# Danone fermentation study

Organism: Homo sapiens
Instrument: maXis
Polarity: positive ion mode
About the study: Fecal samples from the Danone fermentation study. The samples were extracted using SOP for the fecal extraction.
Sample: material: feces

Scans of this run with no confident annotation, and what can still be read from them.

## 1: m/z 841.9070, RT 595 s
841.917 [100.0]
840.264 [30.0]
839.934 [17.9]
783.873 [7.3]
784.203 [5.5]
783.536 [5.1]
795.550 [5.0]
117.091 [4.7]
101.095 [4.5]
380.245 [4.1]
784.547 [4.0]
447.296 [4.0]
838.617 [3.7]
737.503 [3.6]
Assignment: By mass alone: 117.091 C6H13O2+, 101.095 C6H13O+. No formula scored well. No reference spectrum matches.

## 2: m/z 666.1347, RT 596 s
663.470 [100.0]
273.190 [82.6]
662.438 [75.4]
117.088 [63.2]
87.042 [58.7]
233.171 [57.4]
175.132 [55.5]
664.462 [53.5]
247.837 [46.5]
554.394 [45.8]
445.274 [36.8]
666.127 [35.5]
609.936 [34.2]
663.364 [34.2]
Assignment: Likely inorganic or metal-containing ion. This scan alone may not settle the call.

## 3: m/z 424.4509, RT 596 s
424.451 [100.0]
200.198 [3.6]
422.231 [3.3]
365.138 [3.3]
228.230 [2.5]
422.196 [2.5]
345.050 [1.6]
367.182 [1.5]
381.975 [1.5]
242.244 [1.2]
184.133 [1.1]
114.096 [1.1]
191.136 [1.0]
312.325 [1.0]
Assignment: Best ion formula, uncertain: C28H58NO+. This scan alone may not settle the call.

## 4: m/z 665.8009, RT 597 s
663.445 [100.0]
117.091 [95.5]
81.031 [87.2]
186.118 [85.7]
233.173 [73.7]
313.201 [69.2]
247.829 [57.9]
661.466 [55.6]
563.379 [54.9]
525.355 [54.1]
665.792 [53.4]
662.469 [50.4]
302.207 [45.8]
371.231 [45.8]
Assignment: Likely inorganic or metal-containing ion. This scan alone may not settle the call.

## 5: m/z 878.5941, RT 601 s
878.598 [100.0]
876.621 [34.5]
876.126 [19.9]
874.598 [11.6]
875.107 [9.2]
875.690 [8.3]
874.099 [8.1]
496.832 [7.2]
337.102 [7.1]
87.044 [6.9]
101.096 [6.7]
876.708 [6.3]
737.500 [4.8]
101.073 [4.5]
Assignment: By mass alone: 101.096 C6H13O+, 87.044 C4H7O2+. No formula scored well. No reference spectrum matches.

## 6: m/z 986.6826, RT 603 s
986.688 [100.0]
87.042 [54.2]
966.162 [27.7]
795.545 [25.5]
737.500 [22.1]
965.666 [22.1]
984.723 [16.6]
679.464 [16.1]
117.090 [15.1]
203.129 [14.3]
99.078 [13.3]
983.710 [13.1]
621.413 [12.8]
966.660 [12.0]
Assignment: By mass alone: 117.090 C6H13O2+. No formula scored well. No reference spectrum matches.

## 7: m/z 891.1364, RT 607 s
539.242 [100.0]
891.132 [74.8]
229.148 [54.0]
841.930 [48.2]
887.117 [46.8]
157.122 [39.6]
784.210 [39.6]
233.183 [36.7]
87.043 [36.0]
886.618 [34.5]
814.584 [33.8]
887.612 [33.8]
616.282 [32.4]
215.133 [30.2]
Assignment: By mass alone: 87.043 C4H7O2+. No formula scored well. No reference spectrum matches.

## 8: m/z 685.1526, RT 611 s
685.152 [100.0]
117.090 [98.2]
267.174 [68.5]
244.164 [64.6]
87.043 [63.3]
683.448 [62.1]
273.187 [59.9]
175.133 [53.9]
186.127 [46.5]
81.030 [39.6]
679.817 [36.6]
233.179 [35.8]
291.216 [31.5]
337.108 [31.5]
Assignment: By mass alone: 117.090 C6H13O2+, 87.043 C4H7O2+. No formula scored well. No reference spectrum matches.

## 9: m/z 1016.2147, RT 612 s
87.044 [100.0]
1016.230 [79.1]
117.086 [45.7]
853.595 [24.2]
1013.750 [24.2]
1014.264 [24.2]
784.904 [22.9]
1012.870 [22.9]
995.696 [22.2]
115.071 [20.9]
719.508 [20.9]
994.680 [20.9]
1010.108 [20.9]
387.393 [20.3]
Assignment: By mass alone: 87.044 C4H7O2+. No formula scored well. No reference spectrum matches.

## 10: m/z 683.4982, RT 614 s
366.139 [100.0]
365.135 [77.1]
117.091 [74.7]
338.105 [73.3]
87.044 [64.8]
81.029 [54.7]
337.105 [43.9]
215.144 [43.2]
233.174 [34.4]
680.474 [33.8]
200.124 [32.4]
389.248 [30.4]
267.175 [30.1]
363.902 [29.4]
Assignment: By mass alone: 117.091 C6H13O2+, 87.044 C4H7O2+. No formula scored well. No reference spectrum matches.

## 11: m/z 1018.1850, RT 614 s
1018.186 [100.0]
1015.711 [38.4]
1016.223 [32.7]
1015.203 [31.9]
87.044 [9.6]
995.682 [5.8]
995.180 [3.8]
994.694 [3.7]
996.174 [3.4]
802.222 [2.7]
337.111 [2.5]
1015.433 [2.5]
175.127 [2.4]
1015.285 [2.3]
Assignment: By mass alone: 87.044 C4H7O2+. No formula scored well. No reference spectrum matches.

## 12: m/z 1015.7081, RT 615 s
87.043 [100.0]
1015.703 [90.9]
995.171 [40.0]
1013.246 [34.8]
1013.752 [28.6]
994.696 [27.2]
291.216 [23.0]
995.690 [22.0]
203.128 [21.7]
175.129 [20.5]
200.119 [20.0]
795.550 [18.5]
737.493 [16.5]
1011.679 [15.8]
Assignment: By mass alone: 87.043 C4H7O2+. No formula scored well. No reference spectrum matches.

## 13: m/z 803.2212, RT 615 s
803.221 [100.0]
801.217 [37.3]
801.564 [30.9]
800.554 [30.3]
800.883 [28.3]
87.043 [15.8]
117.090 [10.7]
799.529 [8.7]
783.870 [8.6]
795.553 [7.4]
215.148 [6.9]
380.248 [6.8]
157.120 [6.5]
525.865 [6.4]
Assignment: No formula scored well. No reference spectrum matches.

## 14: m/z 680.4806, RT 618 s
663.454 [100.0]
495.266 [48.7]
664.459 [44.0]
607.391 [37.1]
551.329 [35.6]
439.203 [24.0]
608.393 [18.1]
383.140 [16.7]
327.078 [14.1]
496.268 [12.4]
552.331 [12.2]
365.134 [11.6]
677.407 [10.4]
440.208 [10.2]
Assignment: Best ion formula, uncertain: C42H67NO4P+.

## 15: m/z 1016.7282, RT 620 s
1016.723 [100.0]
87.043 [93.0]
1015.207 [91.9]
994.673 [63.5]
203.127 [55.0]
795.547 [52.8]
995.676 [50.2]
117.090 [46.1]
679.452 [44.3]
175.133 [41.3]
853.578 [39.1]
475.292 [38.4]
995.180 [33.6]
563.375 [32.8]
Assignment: By mass alone: 117.090 C6H13O2+, 87.043 C4H7O2+. No formula scored well. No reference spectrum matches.
